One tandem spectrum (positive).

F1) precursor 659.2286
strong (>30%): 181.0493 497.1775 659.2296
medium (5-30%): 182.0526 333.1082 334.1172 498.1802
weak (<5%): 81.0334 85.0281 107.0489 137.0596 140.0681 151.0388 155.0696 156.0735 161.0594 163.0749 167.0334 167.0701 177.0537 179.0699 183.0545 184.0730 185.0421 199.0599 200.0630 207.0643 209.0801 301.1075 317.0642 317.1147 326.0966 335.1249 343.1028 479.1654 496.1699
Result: Neutral losses: C6H10O5 to 497.1775. Fragments with one fitting formula: 167.0701 C9H11O3+, 137.0596 C8H9O2+. No formula scored well. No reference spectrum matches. It comes off at 225 s.

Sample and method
Source given for the study: built environment
Instrument: Q Exactive
Study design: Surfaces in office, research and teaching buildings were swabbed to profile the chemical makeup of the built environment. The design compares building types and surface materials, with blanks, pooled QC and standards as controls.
This injection: setting: research building; surface location: water_fountain; method: C18 positive ESI Q Exactive Plus; extract: 50% ethanol; material: metal surface swab
Title: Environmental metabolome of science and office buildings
